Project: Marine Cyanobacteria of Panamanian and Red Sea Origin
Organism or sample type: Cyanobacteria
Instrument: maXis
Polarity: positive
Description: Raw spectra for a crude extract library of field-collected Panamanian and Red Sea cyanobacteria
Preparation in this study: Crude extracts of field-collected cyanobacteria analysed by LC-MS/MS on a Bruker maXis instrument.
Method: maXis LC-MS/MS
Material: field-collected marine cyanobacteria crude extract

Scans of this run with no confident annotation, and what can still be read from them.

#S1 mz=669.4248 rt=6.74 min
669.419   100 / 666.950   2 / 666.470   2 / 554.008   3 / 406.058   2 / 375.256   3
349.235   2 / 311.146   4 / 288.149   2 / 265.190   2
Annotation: C34H62NaO11+; most likely C34H62O11 as [M+Na]+. No structure assigned. Another ion of the same compound would help confirm this. Estimated probability 0.78.

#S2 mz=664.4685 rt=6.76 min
664.463   100 [C34H66NO11+ precursor] / 648.446   21 / 647.441   36 [C34H63O11+] / 508.518   18 / 365.133   19 / 291.130   13
277.215   15 [C18H29O2+] / 233.190   49 [C16H25O+] / 165.091   14 [C10H13O2+]
Annotation: Tentative composition C34H66NO11+. This scan alone may not settle the call. Estimated probability 0.76.

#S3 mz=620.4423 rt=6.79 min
620.438   100 [C32H62NO10+ precursor] / 603.413   23 [C32H59O10+] / 321.242   13 [C20H33O3+] / 302.856   9 / 277.212   8 / 264.330   9
233.187   15 [C16H25O+] / 171.064   9 [C8H11O4+] / 165.092   9 [C10H13O2+] / 148.084   9
Annotation: Ion formula C32H62NO10+; adduct and structure open. Class: Benzene and substituted derivatives. This scan alone may not settle the call. Estimated probability 0.96.

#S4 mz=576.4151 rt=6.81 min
576.410   100 [C30H58NO9+ precursor] / 560.385   14 [C29H54NO9+] / 559.378   40 [C30H55O9+] / 447.258   13 [C22H39O9+] / 334.654   9 / 277.215   13 [C18H29O2+]
255.158   10 [C14H23O4+] / 233.191   18 [C16H25O+] / 221.140   9 [C10H21O5+] / 177.125   8
Annotation: Ion formula C30H58NO9+; adduct and structure open. Class: Benzene and substituted derivatives. This scan alone may not settle the call. Estimated probability 0.98.

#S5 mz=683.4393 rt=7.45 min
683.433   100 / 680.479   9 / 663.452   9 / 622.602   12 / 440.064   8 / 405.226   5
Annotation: Tentative composition C35H64NaO11+. Another ion of the same compound would help confirm this.

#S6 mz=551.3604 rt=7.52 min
551.354   100 [C31H51O8+ precursor] / 466.256   4 / 465.248   7 [C25H37O8+] / 425.220   6 [C22H33O8+] / 331.172   3 [C16H27O7+] / 257.078   3 [C15H13O4+]
224.172   5 / 186.087   4 / 156.072   5 / 133.972   6
Annotation: Tentative composition C31H51O8+. This scan alone may not settle the call. Estimated probability 0.70.

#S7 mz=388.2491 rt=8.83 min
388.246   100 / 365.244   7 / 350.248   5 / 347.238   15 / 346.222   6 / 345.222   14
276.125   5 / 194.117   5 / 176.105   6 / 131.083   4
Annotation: Tentative composition C21H35NNaO4+. Another ion of the same compound would help confirm this.

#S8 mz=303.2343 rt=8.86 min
303.231   100 [C20H31O2+ precursor] / 301.254   26 / 301.213   17 / 285.219   12 [C20H29O+] / 233.156   9 [C15H21O2+] / 189.160   11
133.101   12 [C10H13+] / 119.084   9 [C9H11+] / 117.069   10 [C9H9+] / 105.068   19 [C8H9+]
Annotation: Ion formula C20H31O2+; adduct and structure open. Estimated probability 1.00.

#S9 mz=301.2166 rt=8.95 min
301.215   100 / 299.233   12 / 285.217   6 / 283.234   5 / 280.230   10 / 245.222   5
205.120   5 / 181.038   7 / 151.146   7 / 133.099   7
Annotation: Ion formula C18H30NaO2+; adduct and structure open. Another ion of the same compound would help confirm this.

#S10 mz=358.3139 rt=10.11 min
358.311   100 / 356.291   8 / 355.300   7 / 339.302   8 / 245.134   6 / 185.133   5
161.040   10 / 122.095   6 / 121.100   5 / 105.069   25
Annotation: Tentative composition C24H40NO+. This scan alone may not settle the call.

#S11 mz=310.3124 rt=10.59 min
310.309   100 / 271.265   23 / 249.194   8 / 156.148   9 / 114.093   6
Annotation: Tentative composition C20H40NO+. This scan alone may not settle the call.

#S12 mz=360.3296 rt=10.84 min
360.325   100 [C24H42NO+ precursor] / 358.313   12 / 357.319   6 / 149.020   6 / 147.117   6 [C11H15+] / 145.099   6
122.096   13 [C8H12N+] / 109.101   7 [C8H13+] / 107.088   5 / 105.070   59 [C8H9+]
Annotation: C24H42NO+; most likely C24H41NO as [M+H]+. No structure assigned. Estimated probability 0.82.
Structure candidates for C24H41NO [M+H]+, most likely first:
0.31 C16 0 N-Acyl 2-phenylethylamine, CCCCCCCCCCCCCCCC(=O)NCCc1ccccc1
0.05 N-[(4-methylphenyl)methyl]hexadecanamide, CCCCCCCCCCCCCCCC(=O)NCc1ccc(C)cc1
0.64 something else

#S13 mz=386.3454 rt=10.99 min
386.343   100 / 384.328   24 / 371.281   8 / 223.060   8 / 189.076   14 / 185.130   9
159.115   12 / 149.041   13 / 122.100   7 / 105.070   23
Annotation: Tentative composition C26H44NO+. This scan alone may not settle the call.

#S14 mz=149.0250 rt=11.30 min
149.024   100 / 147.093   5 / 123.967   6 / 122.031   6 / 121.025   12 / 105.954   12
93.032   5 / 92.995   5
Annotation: Tentative composition C8H5O3+. This scan alone may not settle the call.

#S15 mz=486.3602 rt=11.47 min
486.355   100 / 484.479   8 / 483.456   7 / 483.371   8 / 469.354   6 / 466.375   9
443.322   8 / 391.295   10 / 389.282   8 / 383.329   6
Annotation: Tentative composition C28H49NNaO4+. Another ion of the same compound would help confirm this.

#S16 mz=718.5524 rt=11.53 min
718.543   35 [C39H76NO10+ precursor] / 543.514   28 [C37H67O2+] / 542.515   100 [C33H68NO4+] / 525.509   27 / 524.503   82 [C33H66NO3+] / 383.338   19
381.321   66 / 284.294   15 [C18H38NO+] / 256.263   32 [C16H34NO+] / 238.253   17 [C16H32N+]
Annotation: Tentatively CCCCCCCCCCCCCCCC(O)C(COC1OC(C(=O)O)C(O)C(O)C1O)NC(=O)C(O)CCCCCCCCCCCCC or a related isomer (C39H75NO10, [M+H]+). This scan alone may not settle the call. Estimated probability 0.56.
Structure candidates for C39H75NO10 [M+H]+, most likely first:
0.56 CCCCCCCCCCCCCCCC(O)C(COC1OC(C(=O)O)C(O)C(O)C1O)NC(=O)C(O)CCCCCCCCCCCCC
0.44 something else

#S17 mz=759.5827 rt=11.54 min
581.307   39 / 419.327   39 / 405.323   86 [C22H45O6+] / 403.306   30 [C22H43O6+] / 395.333   33 / 393.314   100
391.300   46 / 381.317   41 / 379.302   47 / 369.321   31
Annotation: Tentative composition C44H80NaO8+. This scan alone may not settle the call. Estimated probability 0.61.

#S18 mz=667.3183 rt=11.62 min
667.315   100 [C38H43N4O7+ precursor] / 595.279   11 / 594.279   37 [C37H40NO6+] / 593.276   74 [C35H37N4O5+] / 549.287   26 / 504.247   14
503.244   25 / 480.252   19 / 466.230   10 [C26H32N3O5+] / 465.229   16
Annotation: C38H43N4O7+; most likely C38H42N4O7 as [M+H]+. No structure assigned. Estimated probability 0.84.
Structure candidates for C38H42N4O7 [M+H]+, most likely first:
0.23 COC(=O)CCC1=C(C)c2cc3[nH]c(cc4nc(cc5[nH]c(cc1n2)c(C)c5CCC(=O)OC)C(CCC(=O)OC)=C4C)c(C)c3C(C)=O
0.05 C=Cc1c2[nH]c(c1C)C=C1N=C(C(=C(O)C(=O)OC)C3=NC(=CC4=NC(=C2)C(C)=C4CC)C(C)=C3C(=O)OC)C(CCC(=O)OCC)C1C
0.04 CCC1=C(C)C2=NC1=CC1=C(C)C3=C(O)C(C)(C(=O)OC)C(=C4NC(=CC5=NC(=C2)C(CC(=O)OC)=C5C)C(C)C4CCC(=O)OC)C3=N1
0.68 something else

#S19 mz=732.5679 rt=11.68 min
732.561   62 [C40H78NO10+ precursor] / 714.557   13 [C40H76NO9+] / 558.538   15 / 557.532   41 / 556.531   100 [C34H70NO4+] / 539.523   49 [C38H67O+]
538.521   89 [C34H68NO3+] / 300.289   16 [C18H38NO2+] / 256.263   44 [C16H34NO+] / 238.254   39 [C16H32N+]
Annotation: Tentative composition C40H78NO10+. This scan alone may not settle the call. Estimated probability 0.59.
Structure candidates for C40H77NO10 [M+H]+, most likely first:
0.12 CCCCCCCCCCCCCCCC(O)C(COC1OC(C(=O)O)C(O)C(O)C1O)NC(=O)C(O)CCCCCCCCCCCCCC (in silico)
0.88 something else

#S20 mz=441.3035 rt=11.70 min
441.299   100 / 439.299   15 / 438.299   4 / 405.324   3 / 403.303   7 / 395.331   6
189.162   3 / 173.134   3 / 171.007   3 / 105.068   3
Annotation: Reads as siloxane background ion. This scan alone may not settle the call. Estimated probability 0.89.

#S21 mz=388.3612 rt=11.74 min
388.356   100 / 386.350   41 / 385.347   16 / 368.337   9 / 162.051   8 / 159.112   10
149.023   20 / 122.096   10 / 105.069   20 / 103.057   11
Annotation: Tentative composition C26H46NO+. This scan alone may not settle the call.

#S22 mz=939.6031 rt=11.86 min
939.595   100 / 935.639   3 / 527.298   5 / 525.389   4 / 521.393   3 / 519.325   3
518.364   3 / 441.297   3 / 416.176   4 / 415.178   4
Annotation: Tentatively CC(C)(C)c1cc(CCC(=O)OCC(CO)(COC(=O)CCc2cc(C(C)(C)C)c(O)c(C(C)(C)C)c2)COC(=O)CCc2cc(C(C)(C)C)c(O)c(C(C)(C)C)c2)cc(C(C)(C)C)c1O or a related isomer (C56H84O10, [M+Na]+). This scan alone may not settle the call. Estimated probability 0.50.
Structure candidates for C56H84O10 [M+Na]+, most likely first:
0.31 CC(C)(C)c1cc(CCC(=O)OCC(CO)(COC(=O)CCc2cc(C(C)(C)C)c(O)c(C(C)(C)C)c2)COC(=O)CCc2cc(C(C)(C)C)c(O)c(C(C)(C)C)c2)cc(C(C)(C)C)c1O
0.05 COCC(COC(=O)CCc1cc(C(C)C)c(O)c(C(C)(C)C)c1)(COC(=O)CCc1cc(C(C)(C)C)c(O)c(C(C)(C)C)c1)COC(=O)CCc1cc(C(C)(C)C)c(O)c(C(C)(C)C)c1
0.64 something else

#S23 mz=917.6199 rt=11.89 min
805.482   31 [C48H69O10+] / 750.427   38 / 749.424   80 [C44H61O10+] / 731.413   23 [C44H59O9+] / 693.365   37 [C40H53O10+] / 528.301   30
527.300   100 [C31H43O7+] / 472.243   22 / 471.241   67 [C27H35O7+] / 415.175   77 [C23H27O7+]
Annotation: Tentatively CC(C)(C)c1cc(CCC(=O)OCC(CO)(COC(=O)CCc2cc(C(C)(C)C)c(O)c(C(C)(C)C)c2)COC(=O)CCc2cc(C(C)(C)C)c(O)c(C(C)(C)C)c2)cc(C(C)(C)C)c1O (C56H84O10, [M+H]+). Estimated probability 0.56.
Structure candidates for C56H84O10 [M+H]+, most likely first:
0.56 CC(C)(C)c1cc(CCC(=O)OCC(CO)(COC(=O)CCc2cc(C(C)(C)C)c(O)c(C(C)(C)C)c2)COC(=O)CCc2cc(C(C)(C)C)c(O)c(C(C)(C)C)c2)cc(C(C)(C)C)c1O
0.44 something else

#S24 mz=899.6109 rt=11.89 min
899.601   63 [C56H83O9+ precursor] / 897.641   15 / 505.423   11 [C32H57O4+] / 501.386   11 / 483.341   12 / 481.365   10 [C32H49O3+]
442.296   13 / 441.299   15 [C28H41O4+] / 220.178   29 / 219.175   100 [C15H23O+]
Annotation: Tentative composition C56H83O9+. Another ion of the same compound would help confirm this. Estimated probability 0.60.

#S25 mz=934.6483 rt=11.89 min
934.638   100 [C56H88NO10+ precursor] / 932.566   36 / 931.554   29 / 749.433   33 [C44H61O10+] / 581.243   32 [C32H37O10+] / 527.300   72 [C31H43O7+]
471.237   57 / 416.181   55 / 415.177   61 [C23H27O7+] / 219.171   33
Annotation: Tentative composition C56H88NO10+. Another ion of the same compound would help confirm this. Estimated probability 0.79.

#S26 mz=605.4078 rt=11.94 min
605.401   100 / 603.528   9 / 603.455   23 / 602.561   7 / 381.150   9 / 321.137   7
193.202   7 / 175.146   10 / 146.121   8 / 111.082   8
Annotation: Tentative composition C33H58NaO8+. This scan alone may not settle the call.

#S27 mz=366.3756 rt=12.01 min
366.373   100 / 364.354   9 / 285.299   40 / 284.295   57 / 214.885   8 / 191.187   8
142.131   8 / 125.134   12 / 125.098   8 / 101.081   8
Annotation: Tentative composition C24H48NO+.

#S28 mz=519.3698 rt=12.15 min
519.367   100 [C29H52NaO6+ precursor] / 517.445   22 / 517.369   10 / 479.330   6 [C26H48NaO6+] / 423.358   5 [C28H48NaO+] / 421.346   10
420.332   5 / 419.336   10 [C23H47O6+] / 233.229   4 [C17H29+] / 111.120   4
Annotation: Tentative composition C29H52NaO6+. This scan alone may not settle the call. Estimated probability 0.74.

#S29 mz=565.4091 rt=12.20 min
565.406   77 [C33H57O7+ precursor] / 562.524   22 / 363.271   22 [C19H39O6+] / 215.144   28 [C15H19O+] / 203.144   100 [C14H19O+] / 191.144   21 [C13H19O+]
147.115   31 [C11H15+] / 146.117   58 / 133.100   21 [C10H13+] / 133.065   69 [C9H9O+]
Annotation: Tentative composition C33H57O7+. The call may need more than this one scan. Estimated probability 0.61.

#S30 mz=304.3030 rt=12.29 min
304.301   100 [C21H38N+ precursor] / 213.240   9 / 212.237   15 [C14H30N+]
Annotation: Ion formula C21H38N+; adduct and structure open. This scan alone may not settle the call. Estimated probability 0.93.

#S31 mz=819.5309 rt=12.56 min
819.525   100 [C44H76NaO12+ precursor] / 817.557   28 / 816.556   34 / 433.346   33 / 423.362   33 / 421.346   37
419.335   23 / 411.368   32 / 409.350   27 [C29H45O+] / 323.112   40
Annotation: Tentative composition C44H76NaO12+. This scan alone may not settle the call. Estimated probability 0.71.

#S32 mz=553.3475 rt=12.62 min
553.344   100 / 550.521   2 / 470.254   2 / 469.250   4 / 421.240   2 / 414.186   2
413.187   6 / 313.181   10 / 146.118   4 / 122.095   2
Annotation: Ion formula C32H51NaO4P+; adduct and structure open. Another ion of the same compound would help confirm this.

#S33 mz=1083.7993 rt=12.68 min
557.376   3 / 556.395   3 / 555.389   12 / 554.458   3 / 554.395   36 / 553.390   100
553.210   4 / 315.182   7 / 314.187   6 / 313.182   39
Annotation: Ion formula C60H116NaO10S2+; adduct and structure open. Another ion of the same compound would help confirm this. Some main peaks are unassigned, so the spectrum may be mixed.

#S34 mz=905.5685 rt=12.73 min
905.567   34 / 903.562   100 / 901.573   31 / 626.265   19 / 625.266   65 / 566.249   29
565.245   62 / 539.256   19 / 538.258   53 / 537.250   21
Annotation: Tentative composition C55H75N4O7+. What was isolated is the M+2 isotope of that ion. Estimated probability 0.64.
